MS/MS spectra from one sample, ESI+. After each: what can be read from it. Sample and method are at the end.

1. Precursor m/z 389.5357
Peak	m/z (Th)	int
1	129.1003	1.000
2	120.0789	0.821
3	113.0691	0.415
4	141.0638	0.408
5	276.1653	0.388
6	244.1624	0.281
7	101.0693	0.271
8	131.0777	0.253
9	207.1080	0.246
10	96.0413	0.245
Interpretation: Formula: undetermined. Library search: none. RT 2.3 min.

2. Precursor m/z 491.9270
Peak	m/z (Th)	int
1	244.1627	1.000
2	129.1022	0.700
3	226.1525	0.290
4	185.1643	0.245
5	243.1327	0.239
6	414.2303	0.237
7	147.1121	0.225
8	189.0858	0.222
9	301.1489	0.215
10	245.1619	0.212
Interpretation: By mass alone: 147.1121 C6H15N2O2+, 129.1022 C6H13N2O+. Formula: undetermined. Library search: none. RT 2.5 min.

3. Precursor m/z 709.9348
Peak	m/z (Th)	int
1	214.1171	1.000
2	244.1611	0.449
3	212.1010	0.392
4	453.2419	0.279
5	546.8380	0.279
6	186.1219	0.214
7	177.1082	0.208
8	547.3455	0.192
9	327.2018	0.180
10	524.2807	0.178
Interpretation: Formula: undetermined. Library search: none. RT 2.9 min.

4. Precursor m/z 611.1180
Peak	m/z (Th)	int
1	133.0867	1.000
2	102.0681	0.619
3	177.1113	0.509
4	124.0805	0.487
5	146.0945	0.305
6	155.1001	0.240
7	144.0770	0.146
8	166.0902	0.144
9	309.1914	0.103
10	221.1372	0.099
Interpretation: By mass alone: 133.0867 C6H13O3+. Possible markers: 133.0867 (polyethylene glycol unit). Formula: undetermined. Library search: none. RT 3.2 min.

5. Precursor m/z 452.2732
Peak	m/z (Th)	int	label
1	311.2580	1.000	C19H35O3+ (loss of C2H8NO4P)
2	312.2609	0.273
3	280.2635	0.268	C18H34NO+ (loss of C3H9O6P)
4	155.0093	0.116	C3H8O5P+
5	98.9879	0.104
6	313.2637	0.097
7	207.0954	0.089
8	313.0156	0.089
9	237.2155	0.088
10	121.1006	0.085	C9H13+
Interpretation: Best ion formula, uncertain: C21H43NO7P+. RT 5.2 min.

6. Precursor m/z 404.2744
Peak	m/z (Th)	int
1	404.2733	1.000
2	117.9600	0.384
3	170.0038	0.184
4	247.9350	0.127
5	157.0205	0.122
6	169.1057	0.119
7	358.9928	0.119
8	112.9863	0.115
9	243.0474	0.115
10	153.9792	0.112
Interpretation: Formula: undetermined. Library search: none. RT 5.3 min.

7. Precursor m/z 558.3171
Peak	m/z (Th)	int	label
1	417.2986	1.000	C26H41O4+ (loss of C2H8NO4P)
2	418.3006	0.449
3	478.3268	0.204
4	119.0855	0.154	C9H11+
5	95.0846	0.145	C7H11+
6	199.1439	0.122
7	301.7217	0.110
8	181.1383	0.109
9	115.0475	0.107
10	147.1190	0.107
Interpretation: Best ion formula, uncertain: C28H49NO8P+. Class: Glycerophospholipids. RT 6.7 min.

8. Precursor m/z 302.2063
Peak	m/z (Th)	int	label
1	143.1171	1.000	C7H15N2O+ (loss of C7H13NO3)
2	132.1017	0.680	C6H14NO2+ (loss of C8H14N2O2)
3	189.1230	0.566	C8H17N2O3+ (loss of C6H11NO)
4	120.0774	0.354	C3H10N3O2+ (loss of C11H18O2)
5	171.1118	0.244	C8H15N2O2+ (loss of C6H13NO2)
6	213.1198	0.196
7	133.1026	0.165
8	144.1193	0.159
9	193.0949	0.141
10	120.1014	0.139	C5H14NO2+ (loss of C9H14N2O2)
Interpretation: Best ion formula, uncertain: C14H28N3O4+. RT 2.6 min.
Ranked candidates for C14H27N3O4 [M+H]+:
CC(C)CC(N)C(=O)NCC(=O)NC(CC(C)C)C(=O)O: 9%
Gly-Ile-Ile, CCC(C)C(NC(=O)C(NC(=O)CN)C(C)CC)C(=O)O: 6%
Gly-Ile-Leu, CCC(C)C(NC(=O)CN)C(=O)NC(CC(C)C)C(=O)O: 6%
Gly-Leu-Ile, CCC(C)C(NC(=O)C(CC(C)C)NC(=O)CN)C(=O)O: 5%
Gly-Leu-Leu, CC(C)CC(NC(=O)C(CC(C)C)NC(=O)CN)C(=O)O: 5%
something else: 69%

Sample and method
Organism: Homo sapiens
Acquired on: maXis
Study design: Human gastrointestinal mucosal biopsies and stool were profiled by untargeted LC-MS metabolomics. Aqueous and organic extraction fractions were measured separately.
Method: organic extract, maXis
Material: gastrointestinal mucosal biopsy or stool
Study: Human dataset
Keywords: Human, Gastrointestinal tract
